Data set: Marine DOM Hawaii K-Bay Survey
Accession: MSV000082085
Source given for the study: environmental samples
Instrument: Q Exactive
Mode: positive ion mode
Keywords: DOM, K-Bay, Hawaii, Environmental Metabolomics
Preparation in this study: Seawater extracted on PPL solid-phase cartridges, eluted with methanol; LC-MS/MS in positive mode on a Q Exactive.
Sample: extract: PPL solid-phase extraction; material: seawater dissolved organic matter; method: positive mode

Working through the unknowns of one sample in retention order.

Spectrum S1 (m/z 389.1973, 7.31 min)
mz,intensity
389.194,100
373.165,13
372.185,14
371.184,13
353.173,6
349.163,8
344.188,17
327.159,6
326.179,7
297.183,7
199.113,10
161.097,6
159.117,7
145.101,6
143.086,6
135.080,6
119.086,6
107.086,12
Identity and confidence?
Low-mass fragments fit 159.117 C12H15+, 145.101 C11H13+, 143.086 C11H11+, 119.086 C9H11+, 107.086 C8H11+.

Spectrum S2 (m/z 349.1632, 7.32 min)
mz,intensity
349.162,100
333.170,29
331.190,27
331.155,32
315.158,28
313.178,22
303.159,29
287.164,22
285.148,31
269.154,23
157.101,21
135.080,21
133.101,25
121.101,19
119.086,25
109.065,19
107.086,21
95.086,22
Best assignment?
Likely calcium adduct ion: CaC14H31NO4S+.

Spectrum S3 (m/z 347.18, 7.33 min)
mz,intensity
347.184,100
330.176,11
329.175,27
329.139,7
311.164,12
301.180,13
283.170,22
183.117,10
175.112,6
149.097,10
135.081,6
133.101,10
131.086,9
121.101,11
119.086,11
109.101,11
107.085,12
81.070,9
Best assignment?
Low-mass fragments fit 149.097 C10H13O+, 135.081 C9H11O+, 133.101 C10H13+, 131.086 C10H11+, 121.101 C9H13+, 119.086 C9H11+, 109.101 C8H13+, 107.085 C8H11+, 81.070 C6H9+.

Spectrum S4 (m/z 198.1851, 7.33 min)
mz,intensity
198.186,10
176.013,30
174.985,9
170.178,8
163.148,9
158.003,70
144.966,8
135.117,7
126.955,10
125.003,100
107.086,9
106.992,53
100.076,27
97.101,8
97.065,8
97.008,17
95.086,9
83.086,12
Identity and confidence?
Low-mass fragments fit 97.101 C7H13+, 95.086 C7H11+, 83.086 C6H11+.

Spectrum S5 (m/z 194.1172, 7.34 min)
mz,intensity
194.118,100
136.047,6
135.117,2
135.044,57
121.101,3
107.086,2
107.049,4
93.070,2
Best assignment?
Not annotated.

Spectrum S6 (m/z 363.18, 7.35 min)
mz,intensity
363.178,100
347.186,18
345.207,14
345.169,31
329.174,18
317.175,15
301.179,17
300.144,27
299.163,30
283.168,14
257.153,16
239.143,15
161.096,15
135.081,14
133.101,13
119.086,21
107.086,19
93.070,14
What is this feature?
Low-mass fragments fit 133.101 C10H13+, 119.086 C9H11+, 107.086 C8H11+, 93.070 C7H9+.

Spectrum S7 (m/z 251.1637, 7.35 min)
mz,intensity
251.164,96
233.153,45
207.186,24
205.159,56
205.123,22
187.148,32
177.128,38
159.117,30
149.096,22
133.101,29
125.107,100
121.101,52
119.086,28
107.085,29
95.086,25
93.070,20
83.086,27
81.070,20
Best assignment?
Low-mass fragments fit 159.117 C12H15+, 133.101 C10H13+, 121.101 C9H13+, 119.086 C9H11+, 107.085 C8H11+, 95.086 C7H11+, 93.070 C7H9+, 83.086 C6H11+, 81.070 C6H9+.

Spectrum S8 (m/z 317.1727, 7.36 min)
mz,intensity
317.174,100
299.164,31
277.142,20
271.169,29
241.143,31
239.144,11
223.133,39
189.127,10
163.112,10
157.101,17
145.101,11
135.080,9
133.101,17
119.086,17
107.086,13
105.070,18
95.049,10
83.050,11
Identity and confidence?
Low-mass fragments fit 145.101 C11H13+, 133.101 C10H13+, 119.086 C9H11+, 107.086 C8H11+, 105.070 C8H9+, 83.050 C5H7O+.

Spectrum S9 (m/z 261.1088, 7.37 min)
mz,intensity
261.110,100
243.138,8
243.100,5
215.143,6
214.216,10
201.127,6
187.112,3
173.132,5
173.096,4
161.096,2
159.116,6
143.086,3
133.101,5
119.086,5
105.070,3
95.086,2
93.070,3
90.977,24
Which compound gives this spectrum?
Low-mass fragments fit 159.116 C12H15+, 133.101 C10H13+, 119.086 C9H11+, 105.070 C8H9+, 95.086 C7H11+, 93.070 C7H9+.

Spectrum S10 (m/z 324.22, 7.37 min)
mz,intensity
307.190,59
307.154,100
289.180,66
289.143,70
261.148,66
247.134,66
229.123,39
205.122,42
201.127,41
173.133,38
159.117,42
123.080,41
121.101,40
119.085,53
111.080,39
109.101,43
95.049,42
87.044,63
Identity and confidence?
Low-mass fragments fit 173.133 C13H17+, 159.117 C12H15+, 121.101 C9H13+, 119.085 C9H11+, 109.101 C8H13+, 87.044 C4H7O2+.

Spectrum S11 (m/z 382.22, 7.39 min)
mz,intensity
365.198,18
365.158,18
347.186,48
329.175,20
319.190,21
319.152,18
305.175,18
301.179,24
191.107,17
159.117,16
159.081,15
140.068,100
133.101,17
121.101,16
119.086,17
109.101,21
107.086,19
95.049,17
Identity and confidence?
Low-mass fragments fit 159.117 C12H15+, 133.101 C10H13+, 121.101 C9H13+, 119.086 C9H11+, 109.101 C8H13+, 107.086 C8H11+, 95.049 C6H7O+.

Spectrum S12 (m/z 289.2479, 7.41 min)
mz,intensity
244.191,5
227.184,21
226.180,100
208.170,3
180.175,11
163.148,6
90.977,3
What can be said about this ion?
No annotation.

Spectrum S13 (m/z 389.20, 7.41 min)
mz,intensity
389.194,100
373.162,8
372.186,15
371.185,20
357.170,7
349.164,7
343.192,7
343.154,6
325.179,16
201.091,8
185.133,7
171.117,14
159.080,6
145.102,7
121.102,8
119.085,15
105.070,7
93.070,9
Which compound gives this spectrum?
Low-mass fragments fit 171.117 C13H15+, 145.102 C11H13+, 121.102 C9H13+, 119.085 C9H11+, 105.070 C8H9+, 93.070 C7H9+.

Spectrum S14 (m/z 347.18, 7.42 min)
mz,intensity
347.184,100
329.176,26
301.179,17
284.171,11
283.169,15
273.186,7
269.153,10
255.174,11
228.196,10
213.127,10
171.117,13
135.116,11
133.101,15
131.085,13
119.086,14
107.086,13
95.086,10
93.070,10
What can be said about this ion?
Low-mass fragments fit 171.117 C13H15+, 135.116 C10H15+, 133.101 C10H13+, 131.085 C10H11+, 119.086 C9H11+, 107.086 C8H11+, 95.086 C7H11+, 93.070 C7H9+.

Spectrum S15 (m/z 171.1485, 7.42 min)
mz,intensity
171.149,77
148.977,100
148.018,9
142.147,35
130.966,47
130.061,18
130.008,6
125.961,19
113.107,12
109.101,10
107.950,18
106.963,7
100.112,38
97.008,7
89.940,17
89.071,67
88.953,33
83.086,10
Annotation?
Low-mass fragments fit 113.107 C6H13N2+, 109.101 C8H13+, 100.112 C6H14N+, 89.071 C3H9N2O+, 83.086 C6H11+.
